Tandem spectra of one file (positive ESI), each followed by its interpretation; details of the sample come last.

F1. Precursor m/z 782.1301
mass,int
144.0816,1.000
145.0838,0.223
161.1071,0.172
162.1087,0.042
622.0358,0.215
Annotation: Low-mass fragments fit 161.1071 C10H13N2+, 144.0816 C10H10N+. No confident formula. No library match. Observed at 85 s.

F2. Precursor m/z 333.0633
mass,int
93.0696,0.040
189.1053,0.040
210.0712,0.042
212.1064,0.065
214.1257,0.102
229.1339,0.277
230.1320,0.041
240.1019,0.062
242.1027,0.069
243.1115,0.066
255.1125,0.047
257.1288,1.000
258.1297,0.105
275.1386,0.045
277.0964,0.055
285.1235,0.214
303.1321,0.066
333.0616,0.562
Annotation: The ion is C12H14N4NaO4S+. Another ion of the same compound would help confirm this. Much of the strong signal is not assigned to this ion. Observed at 235 s.

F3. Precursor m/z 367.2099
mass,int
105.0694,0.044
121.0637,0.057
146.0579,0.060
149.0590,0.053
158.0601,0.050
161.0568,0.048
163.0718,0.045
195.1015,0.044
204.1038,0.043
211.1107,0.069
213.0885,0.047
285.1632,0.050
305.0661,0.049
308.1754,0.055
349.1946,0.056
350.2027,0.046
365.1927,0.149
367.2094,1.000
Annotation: Ion formula probably C18H32NaO6+. A better scan would help confirm this. Observed at 236 s.

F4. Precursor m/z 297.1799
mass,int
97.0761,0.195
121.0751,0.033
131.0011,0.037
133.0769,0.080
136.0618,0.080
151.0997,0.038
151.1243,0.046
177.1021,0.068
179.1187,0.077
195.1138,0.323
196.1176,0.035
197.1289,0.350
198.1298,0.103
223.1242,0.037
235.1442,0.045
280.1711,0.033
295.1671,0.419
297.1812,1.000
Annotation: Ion formula probably C15H25N2O4+. Observed at 155 s.
Fragment ions: 97.0761 = C5H9N2+; 133.0769 = C8H9N2+; 136.0618 = C4H10NO4+; 151.1243 = C9H15N2+; 177.1021 = C10H13N2O+; 179.1187 = C10H15N2O+; 195.1138 = C10H15N2O2+; 197.1289 = C10H17N2O2+; 235.1442 = C13H19N2O2+ (C2H6O2 lost); 297.1812 = precursor

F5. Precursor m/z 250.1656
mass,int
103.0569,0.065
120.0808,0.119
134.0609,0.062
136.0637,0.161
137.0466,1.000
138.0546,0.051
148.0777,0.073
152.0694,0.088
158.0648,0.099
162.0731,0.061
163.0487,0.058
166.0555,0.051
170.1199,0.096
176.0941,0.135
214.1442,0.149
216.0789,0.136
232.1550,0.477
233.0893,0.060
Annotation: Ion formula probably C11H24NO5+. A better scan would help confirm this. Observed at 31 s.

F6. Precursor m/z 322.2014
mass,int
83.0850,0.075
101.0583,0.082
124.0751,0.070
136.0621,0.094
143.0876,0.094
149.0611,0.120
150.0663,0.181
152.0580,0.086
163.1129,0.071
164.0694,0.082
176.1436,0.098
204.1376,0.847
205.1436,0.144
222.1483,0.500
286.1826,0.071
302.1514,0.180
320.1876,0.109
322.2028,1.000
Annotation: Likely formula C18H27NO4 ([M+H]+, ion C18H28NO4+). Observed at 202 s.
Possible structures for C18H27NO4 [M+H]+ (probability): 3,6-Ditigloyloxytropane, CC=C(C)C(=O)OC1CC2CC(OC(=O)C(C)=CC)C(C1)N2C 14%; not listed 86%
Fragment ions: 83.0850 = C6H11+; 124.0751 = C7H10NO+; 149.0611 = C9H9O2+; 163.1129 = C11H15O+; 176.1436 = C12H18N+; 204.1376 = C13H18NO+; 222.1483 = C13H20NO2+; 286.1826 = C18H24NO2+ (2 H2O lost); 322.2028 = precursor

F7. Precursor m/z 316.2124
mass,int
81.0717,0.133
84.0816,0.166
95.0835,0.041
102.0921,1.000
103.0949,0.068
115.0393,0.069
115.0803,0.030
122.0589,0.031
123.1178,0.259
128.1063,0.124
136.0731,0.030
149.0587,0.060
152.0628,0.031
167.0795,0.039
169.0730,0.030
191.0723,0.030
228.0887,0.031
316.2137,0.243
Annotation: Likely formula C16H29NO5 ([M+H]+, ion C16H30NO5+). Observed at 153 s.
Possible structures for C16H29NO5 [M+H]+ (probability): COC(=O)CCC(=O)OCCN1C(C)(C)CC(O)CC1(C)C 11%; CC1(C)CC(OC(=O)CCCC(=O)O)CC(C)(C)N1CCO (in silico) 3%; COC(=O)CCC(=O)OC1CC(C)(C)N(CCO)C(C)(C)C1 (in silico) 3%; not listed 83%
Fragment ions: 84.0816 = C5H10N+; 102.0921 = C5H12NO+; 115.0393 = C5H7O3+; 123.1178 = C9H15+; 316.2137 = precursor

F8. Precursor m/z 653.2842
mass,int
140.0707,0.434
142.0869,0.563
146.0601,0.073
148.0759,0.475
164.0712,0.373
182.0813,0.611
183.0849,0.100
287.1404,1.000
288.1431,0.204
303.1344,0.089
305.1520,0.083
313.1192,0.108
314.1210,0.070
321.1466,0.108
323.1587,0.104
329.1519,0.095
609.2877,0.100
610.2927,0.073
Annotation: Ion formula probably C33H41N4O10+. Observed at 191 s.
Fragment ions: 140.0707 = C7H10NO2+; 142.0869 = C7H12NO2+; 146.0601 = C9H8NO+; 148.0759 = C9H10NO+; 164.0712 = C9H10NO2+; 182.0813 = C9H12NO3+; 287.1404 = C16H19N2O3+; 303.1344 = C16H19N2O4+; 305.1520 = C16H21N2O4+; 313.1192 = C17H17N2O4+; 314.1210 = C9H20N3O9+; 321.1466 = C16H21N2O5+; 329.1519 = C18H21N2O4+

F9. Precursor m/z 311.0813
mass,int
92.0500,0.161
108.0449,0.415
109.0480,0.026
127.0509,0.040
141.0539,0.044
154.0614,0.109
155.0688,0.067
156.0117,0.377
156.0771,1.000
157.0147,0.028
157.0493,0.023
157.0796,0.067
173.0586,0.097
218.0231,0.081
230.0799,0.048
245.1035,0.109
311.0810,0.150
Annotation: [M+H]+ of C12H14N4O4S, probably Sulfadimethoxine, COc1cc(NS(=O)(=O)c2ccc(N)cc2)nc(OC)n1. Observed at 235 s.
Possible structures for C12H14N4O4S [M+H]+ (probability): Sulfadimethoxine, COc1cc(NS(=O)(=O)c2ccc(N)cc2)nc(OC)n1 79%; sulphamoprine, COc1cc(OC)nc(NS(=O)(=O)c2ccc(N)cc2)n1 9%; Sulfadoxine, COc1ncnc(NS(=O)(=O)c2ccc(N)cc2)c1OC 5%; not listed 7%
Fragment ions: 92.0500 = C6H6N+ from *c1ccc(N)cc1; 108.0449 = C6H6NO+; 127.0509 = C5H7N2O2+; 154.0614 = C6H8N3O2+ from *Nc1cc(OC)nc(OC)n1; 156.0117 = C6H6NO2S+ from *S(=O)(=O)c1ccc(N)cc1; 156.0771 = C6H10N3O2+ from *Nc1cc(OC)nc(OC)n1; 218.0231 = C6H8N3O4S+ from *S(=O)(=O)Nc1cc(OC)nc(OC)n1; 245.1035 = C12H13N4O2+ (H2O2S lost); 311.0810 = precursor

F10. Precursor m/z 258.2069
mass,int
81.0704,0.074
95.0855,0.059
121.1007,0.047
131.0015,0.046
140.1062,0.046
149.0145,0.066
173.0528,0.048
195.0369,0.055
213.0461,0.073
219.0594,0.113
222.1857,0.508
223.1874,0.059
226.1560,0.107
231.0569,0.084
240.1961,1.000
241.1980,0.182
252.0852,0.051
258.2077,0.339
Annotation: Likely formula C14H27NO3 ([M+H]+, ion C14H28NO3+). A better scan would help confirm this. Observed at 185 s.
Possible structures for C14H27NO3 [M+H]+ (probability): CC1NC(CCCCCCCC(=O)O)CCC1O 11%; not listed 89%
Fragment ions: 81.0704 = C6H9+; 95.0855 = C7H11+; 121.1007 = C9H13+; 222.1857 = C14H24NO+ (2 H2O lost); 240.1961 = C14H26NO2+ (H2O lost); 258.2077 = precursor

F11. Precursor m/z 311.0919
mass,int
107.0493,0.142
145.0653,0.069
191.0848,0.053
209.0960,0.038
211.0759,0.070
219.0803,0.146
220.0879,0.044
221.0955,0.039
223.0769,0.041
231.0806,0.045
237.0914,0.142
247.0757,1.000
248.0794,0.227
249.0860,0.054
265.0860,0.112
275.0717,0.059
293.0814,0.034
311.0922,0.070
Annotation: Likely formula C18H14O5 ([M+H]+, ion C18H15O5+). Observed at 212 s.
Fragment ions: 107.0493 = C7H7O+; 145.0653 = C10H9O+; 211.0759 = C14H11O2+; 219.0803 = C16H11O+ (C2H4O4 lost); 223.0769 = C15H11O2+ (C3H4O3 lost); 231.0806 = C17H11O+ (CH4O4 lost); 237.0914 = C16H13O2+ (C2H2O3 lost); 247.0757 = C17H11O2+ (CH2O2 + H2O lost); 265.0860 = C17H13O3+ (CH2O2 lost); 275.0717 = C18H11O3+ (2 H2O lost); 311.0922 = precursor

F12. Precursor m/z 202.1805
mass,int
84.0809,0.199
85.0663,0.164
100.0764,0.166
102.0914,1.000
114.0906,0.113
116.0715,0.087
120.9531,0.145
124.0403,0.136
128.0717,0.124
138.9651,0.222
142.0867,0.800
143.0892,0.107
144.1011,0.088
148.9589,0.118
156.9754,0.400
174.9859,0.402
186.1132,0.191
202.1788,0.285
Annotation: [M+H]+ of C11H23NO2; a weak lead is 4-Hydroxy-1-(2-hydroxyethyl)-2,2,6,6-tetramethylpiperidine, CC1(C)CC(O)CC(C)(C)N1CCO or something close to it. Much of the strong signal is not assigned to this ion. Observed at 17 s.

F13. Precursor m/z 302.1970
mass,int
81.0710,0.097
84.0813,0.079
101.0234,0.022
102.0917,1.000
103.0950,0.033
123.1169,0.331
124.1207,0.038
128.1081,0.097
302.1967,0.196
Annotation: [M+H]+ of C15H27NO5; best candidate, uncertain: CC1(C)CC(OC(=O)CCC(=O)O)CC(C)(C)N1CCO. Observed at 65 s.
Possible structures for C15H27NO5 [M+H]+ (probability): CC1(C)CC(OC(=O)CCC(=O)O)CC(C)(C)N1CCO 66%; CC1(C)CC(O)CC(C)(C)N1CCOC(=O)CCC(=O)O 5%; CCON1C(C)(C)CC(OC(=O)CCC(=O)O)CC1(C)C 4%; CC(O)N1C(C)(C)CC(OC(=O)CCC(=O)O)CC1(C)C 3%; not listed 22%
Fragment ions: 81.0710 = C6H9+; 84.0813 = C5H10N+; 102.0917 = C5H12NO+; 123.1169 = C9H15+; 128.1081 = C7H14NO+; 302.1967 = precursor

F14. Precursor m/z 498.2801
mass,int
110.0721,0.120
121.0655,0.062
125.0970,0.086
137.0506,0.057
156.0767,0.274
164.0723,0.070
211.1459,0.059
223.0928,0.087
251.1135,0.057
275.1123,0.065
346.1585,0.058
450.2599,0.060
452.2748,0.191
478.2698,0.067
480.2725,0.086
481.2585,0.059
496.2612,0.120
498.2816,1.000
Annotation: Precursor loses H2O to 480.2725, CH2O2 to 452.2748. Low-mass fragments fit 156.0767 C6H10N3O2+, 125.0970 C8H13O+, 121.0655 C8H9O+. No confident formula. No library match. Observed at 203 s.

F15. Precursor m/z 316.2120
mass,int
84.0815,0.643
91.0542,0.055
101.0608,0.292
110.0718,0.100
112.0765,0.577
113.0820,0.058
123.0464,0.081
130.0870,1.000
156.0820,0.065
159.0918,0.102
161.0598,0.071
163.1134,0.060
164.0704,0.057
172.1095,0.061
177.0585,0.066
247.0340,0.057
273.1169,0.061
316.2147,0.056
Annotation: Ion formula probably C16H30NO5+. Observed at 194 s.
Fragment ions: 84.0815 = C5H10N+; 91.0542 = C7H7+; 101.0608 = C5H9O2+; 112.0765 = C6H10NO+; 130.0870 = C6H12NO2+; 156.0820 = C11H10N+; 161.0598 = C10H9O2+; 164.0704 = C9H10NO2+; 316.2147 = precursor

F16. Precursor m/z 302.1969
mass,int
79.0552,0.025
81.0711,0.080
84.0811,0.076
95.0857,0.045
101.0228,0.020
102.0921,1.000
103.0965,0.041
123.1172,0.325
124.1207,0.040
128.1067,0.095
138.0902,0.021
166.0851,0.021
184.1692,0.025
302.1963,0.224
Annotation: [M+H]+ of C15H27NO5; best candidate, uncertain: CC1(C)CC(OC(=O)CCC(=O)O)CC(C)(C)N1CCO. Observed at 63 s.
Possible structures for C15H27NO5 [M+H]+ (probability): CC1(C)CC(OC(=O)CCC(=O)O)CC(C)(C)N1CCO 65%; CC1(C)CC(O)CC(C)(C)N1CCOC(=O)CCC(=O)O 5%; CCON1C(C)(C)CC(OC(=O)CCC(=O)O)CC1(C)C 4%; CC(O)N1C(C)(C)CC(OC(=O)CCC(=O)O)CC1(C)C 3%; not listed 23%
Fragment ions: 81.0711 = C6H9+; 84.0811 = C5H10N+; 95.0857 = C7H11+; 102.0921 = C5H12NO+; 123.1172 = C9H15+; 128.1067 = C7H14NO+; 302.1963 = precursor

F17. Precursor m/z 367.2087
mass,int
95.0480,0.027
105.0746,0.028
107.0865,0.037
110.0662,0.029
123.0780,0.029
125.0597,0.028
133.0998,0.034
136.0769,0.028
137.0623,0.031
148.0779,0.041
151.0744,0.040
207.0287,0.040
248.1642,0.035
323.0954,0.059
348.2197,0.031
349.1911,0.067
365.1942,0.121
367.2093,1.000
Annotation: Ion formula probably C18H32NaO6+. A better scan would help confirm this. Observed at 238 s.

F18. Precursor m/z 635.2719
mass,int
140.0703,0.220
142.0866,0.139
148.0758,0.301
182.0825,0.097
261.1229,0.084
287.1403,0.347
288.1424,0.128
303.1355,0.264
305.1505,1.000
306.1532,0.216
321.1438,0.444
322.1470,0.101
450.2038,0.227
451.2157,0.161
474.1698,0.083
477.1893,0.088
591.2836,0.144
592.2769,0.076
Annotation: Likely formula C33H38N4O9 ([M+H]+, ion C33H39N4O9+). Observed at 227 s.
Fragment ions: 140.0703 = C7H10NO2+; 142.0866 = C7H12NO2+; 148.0758 = C9H10NO+; 182.0825 = C9H12NO3+; 261.1229 = C14H17N2O3+; 287.1403 = C16H19N2O3+; 303.1355 = C16H19N2O4+; 305.1505 = C16H21N2O4+; 321.1438 = C16H21N2O5+; 450.2038 = C25H28N3O5+; 591.2836 = C32H39N4O7+ (CO2 lost)

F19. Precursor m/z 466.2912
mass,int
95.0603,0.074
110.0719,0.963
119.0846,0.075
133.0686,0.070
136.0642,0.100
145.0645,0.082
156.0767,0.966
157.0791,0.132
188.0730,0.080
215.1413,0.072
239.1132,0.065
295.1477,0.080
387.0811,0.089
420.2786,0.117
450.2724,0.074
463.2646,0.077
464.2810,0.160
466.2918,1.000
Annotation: Low-mass fragments fit 156.0767 C6H10N3O2+, 95.0603 C5H7N2+. No confident formula. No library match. Observed at 228 s.

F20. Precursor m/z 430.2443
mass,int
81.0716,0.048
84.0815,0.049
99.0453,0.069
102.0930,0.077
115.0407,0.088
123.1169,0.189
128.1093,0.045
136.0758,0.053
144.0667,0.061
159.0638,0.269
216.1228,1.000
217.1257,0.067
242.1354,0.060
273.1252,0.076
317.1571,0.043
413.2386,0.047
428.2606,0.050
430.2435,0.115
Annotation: Ion formula probably C21H36NO8+. A better scan would help confirm this. Observed at 211 s.
Fragment ions: 84.0815 = C5H10N+; 99.0453 = C5H7O2+; 123.1169 = C9H15+; 136.0758 = C8H10NO+; 144.0667 = C6H10NO3+; 216.1228 = C10H18NO4+; 430.2435 = precursor

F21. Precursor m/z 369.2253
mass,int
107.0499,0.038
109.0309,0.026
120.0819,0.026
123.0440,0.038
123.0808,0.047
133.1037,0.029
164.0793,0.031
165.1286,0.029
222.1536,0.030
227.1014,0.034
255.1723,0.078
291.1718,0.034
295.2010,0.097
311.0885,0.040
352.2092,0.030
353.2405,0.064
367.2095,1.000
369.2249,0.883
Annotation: Ion formula probably C18H34NaO6+. Observed at 237 s.

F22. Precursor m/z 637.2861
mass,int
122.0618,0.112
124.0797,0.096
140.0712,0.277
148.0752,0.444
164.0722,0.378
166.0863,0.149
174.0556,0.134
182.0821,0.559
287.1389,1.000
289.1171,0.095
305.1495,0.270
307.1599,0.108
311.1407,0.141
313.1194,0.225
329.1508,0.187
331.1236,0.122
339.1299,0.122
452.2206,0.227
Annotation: Ion formula probably C33H41N4O9+. Observed at 215 s.
Fragment ions: 140.0712 = C7H10NO2+; 148.0752 = C9H10NO+; 166.0863 = C9H12NO2+; 174.0556 = C10H8NO2+; 182.0821 = C9H12NO3+; 287.1389 = C16H19N2O3+; 305.1495 = C16H21N2O4+; 311.1407 = C18H19N2O3+; 313.1194 = C17H17N2O4+; 329.1508 = C18H21N2O4+; 331.1236 = C24H15N2+; 339.1299 = C14H19N4O6+

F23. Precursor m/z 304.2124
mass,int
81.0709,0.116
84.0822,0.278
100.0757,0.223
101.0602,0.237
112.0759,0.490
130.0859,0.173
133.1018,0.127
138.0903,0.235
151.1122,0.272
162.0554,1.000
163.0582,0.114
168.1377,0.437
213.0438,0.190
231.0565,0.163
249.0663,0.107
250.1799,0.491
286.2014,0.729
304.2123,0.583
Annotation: Likely formula C15H29NO5 ([M+H]+, ion C15H30NO5+). Observed at 186 s.
Possible structures for C15H29NO5 [M+H]+ (probability): O=C(O)CCCCCCCC(O)CNCCCCC(=O)O (in silico) 11%; not listed 89%
Fragment ions: 81.0709 = C6H9+; 100.0757 = C5H10NO+; 101.0602 = C5H9O2+; 112.0759 = C6H10NO+; 130.0859 = C6H12NO2+; 133.1018 = C10H13+; 151.1122 = C10H15O+; 168.1377 = C10H18NO+; 250.1799 = C15H24NO2+ (3 H2O lost); 286.2014 = C15H28NO4+ (H2O lost); 304.2123 = precursor

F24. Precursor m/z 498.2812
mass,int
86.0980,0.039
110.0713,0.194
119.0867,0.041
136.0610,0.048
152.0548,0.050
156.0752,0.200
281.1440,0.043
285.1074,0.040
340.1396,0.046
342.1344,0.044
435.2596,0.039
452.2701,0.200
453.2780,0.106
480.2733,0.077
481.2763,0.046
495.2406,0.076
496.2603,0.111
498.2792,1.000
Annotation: Precursor loses H2O to 480.2733. Low-mass fragments fit 119.0867 C9H11+, 110.0713 C5H8N3+. Often a marker: 110.0713 (histidine immonium); isomers are possible. No confident formula. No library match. Observed at 193 s.

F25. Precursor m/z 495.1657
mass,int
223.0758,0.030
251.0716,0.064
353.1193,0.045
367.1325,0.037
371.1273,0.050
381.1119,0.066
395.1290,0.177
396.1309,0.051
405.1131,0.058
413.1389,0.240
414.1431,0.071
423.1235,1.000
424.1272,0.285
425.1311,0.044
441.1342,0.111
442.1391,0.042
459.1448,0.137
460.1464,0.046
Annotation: Ion formula probably C27H27O9+. Observed at 233 s.
Fragment ions: 251.0716 = C16H11O3+; 353.1193 = C24H17O3+; 371.1273 = C24H19O4+; 381.1119 = C25H17O4+; 395.1290 = C26H19O4+; 405.1131 = C27H17O4+ (H10O5 lost); 413.1389 = C26H21O5+ (CH6O4 lost); 423.1235 = C27H19O5+ (H8O4 lost); 441.1342 = C27H21O6+ (3 H2O lost); 459.1448 = C27H23O7+ (2 H2O lost)

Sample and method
Organism: Rhinoceros unicornis
MS platform: maXis
Study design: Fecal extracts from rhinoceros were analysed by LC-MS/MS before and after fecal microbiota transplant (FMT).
Preparation in this study: Fecal samples extracted with standard methanol extraction; Bruker maXis Impact QTOF, C18 reversed-phase UHPLC, positive polarity LC-MS/MS.
Sample metadata: method: maXis C18 UHPLC positive; material: feces; extract: methanol
Dataset: SD Zoo - Rhino FMT - Maxis
